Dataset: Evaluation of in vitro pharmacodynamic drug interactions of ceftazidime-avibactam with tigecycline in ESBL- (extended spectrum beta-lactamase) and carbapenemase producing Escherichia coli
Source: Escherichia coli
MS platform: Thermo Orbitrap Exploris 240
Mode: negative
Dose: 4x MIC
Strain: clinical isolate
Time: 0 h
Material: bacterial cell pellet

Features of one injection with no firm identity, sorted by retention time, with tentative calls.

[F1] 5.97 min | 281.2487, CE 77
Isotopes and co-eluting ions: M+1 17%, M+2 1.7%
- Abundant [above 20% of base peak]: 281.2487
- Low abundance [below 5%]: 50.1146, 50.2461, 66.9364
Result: Ion formula C18H33O2-; adduct and structure open. This scan alone may not settle the call.

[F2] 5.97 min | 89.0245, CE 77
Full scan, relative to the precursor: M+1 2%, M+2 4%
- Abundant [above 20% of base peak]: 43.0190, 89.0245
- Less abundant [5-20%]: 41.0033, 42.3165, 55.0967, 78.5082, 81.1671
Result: Ion formula C3H5O3-; adduct and structure open. Estimated probability 1.00.
Fragment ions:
41.0033 C2HO- (loss of CH4O2)
43.0190 C2H3O- (loss of CH2O2)
89.0245 C3H5O3- precursor

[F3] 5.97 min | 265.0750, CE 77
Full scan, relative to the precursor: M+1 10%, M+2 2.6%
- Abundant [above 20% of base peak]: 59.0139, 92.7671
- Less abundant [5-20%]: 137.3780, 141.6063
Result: Ion formula C10H17O6S-; adduct and structure open. This scan alone may not settle the call. Estimated probability 0.92.
Fragment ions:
59.0139 C2H3O2-

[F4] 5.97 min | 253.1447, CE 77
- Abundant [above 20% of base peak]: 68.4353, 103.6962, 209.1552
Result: Ion formula C14H21O4-; adduct and structure open. This scan alone may not settle the call. The spectrum may be mixed.

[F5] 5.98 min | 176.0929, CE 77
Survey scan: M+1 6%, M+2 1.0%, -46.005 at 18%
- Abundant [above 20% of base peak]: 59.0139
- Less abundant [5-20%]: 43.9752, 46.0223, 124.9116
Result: Ion formula C7H14NO4-; adduct and structure open. This scan alone may not settle the call. Estimated probability 0.96.
Fragment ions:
59.0139 C2H3O2- (loss of C5H11NO2)

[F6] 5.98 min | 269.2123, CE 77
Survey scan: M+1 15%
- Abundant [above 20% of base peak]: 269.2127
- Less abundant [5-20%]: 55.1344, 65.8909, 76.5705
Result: Tentative composition C16H29O3-. This scan alone may not settle the call.

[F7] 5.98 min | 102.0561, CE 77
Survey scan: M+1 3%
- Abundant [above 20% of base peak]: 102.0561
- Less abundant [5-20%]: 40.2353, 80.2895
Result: Ion formula C4H8NO2-; adduct and structure open. This scan alone may not settle the call.

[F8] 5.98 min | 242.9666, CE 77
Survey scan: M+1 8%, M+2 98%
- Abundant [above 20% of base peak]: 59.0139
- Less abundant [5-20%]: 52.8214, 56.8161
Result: Ion C9H8BrO3-, likely [M-H]- of C9H9BrO3; structure open. This scan alone may not settle the call. Estimated probability 0.82.
Chance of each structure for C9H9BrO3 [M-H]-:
0.15 (3-bromo-4-hydroxyphenyl)methyl acetate, CC(=O)OCc1ccc(O)c(Br)c1
0.03 (3-bromo-2-hydroxyphenyl)methyl acetate, CC(=O)OCc1cccc(Br)c1O
0.82 something else
Fragment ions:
59.0139 C2H3O2- (loss of C7H5BrO)

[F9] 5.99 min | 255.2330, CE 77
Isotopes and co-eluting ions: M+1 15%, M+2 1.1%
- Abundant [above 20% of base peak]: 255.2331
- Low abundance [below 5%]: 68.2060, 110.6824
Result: Ion formula C16H31O2-; adduct and structure open. This scan alone may not settle the call.

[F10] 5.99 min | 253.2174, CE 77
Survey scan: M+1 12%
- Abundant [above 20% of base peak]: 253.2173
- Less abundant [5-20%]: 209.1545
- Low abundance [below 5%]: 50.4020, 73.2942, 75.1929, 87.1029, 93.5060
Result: Ion formula C16H29O2-; adduct and structure open. This scan alone may not settle the call.

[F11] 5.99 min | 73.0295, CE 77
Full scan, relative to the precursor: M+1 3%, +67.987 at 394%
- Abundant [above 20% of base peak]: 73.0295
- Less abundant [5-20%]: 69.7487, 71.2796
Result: Ion formula C3H5O2-; adduct and structure open. This scan alone may not settle the call.

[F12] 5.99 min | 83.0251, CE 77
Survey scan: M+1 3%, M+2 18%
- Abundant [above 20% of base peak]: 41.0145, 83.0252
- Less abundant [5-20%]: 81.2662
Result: Ion formula C3H3N2O-; adduct and structure open. This scan alone may not settle the call. Estimated probability 0.98.
Chance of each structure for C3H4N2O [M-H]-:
0.26 1,3-Dihydroimidazol-2-one, O=c1[nH]cc[nH]1
0.03 4H-1,3-oxazol-5-imine, N=C1CN=CO1
0.03 Cyanoacetamide, N#CCC(N)=O
0.68 something else

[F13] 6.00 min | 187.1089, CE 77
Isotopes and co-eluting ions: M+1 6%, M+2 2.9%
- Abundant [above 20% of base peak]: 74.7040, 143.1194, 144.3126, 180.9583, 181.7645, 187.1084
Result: Ion formula C8H15N2O3-; adduct and structure open. This scan alone may not settle the call.

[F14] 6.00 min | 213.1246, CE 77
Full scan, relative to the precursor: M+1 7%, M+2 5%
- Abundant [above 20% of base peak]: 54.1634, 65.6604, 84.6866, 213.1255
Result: Ion formula C10H17N2O3-; adduct and structure open. This scan alone may not settle the call. Much of the strong signal is not assigned to this ion.

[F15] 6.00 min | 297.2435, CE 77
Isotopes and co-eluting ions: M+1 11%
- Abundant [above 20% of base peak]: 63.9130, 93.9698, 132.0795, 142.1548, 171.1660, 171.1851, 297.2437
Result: Ion formula C18H33O3-; adduct and structure open. This scan alone may not settle the call.

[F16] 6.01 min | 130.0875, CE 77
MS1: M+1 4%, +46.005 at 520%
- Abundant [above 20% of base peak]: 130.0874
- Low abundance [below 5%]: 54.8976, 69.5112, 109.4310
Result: Ion formula C6H12NO2-; adduct and structure open. This scan alone may not settle the call.
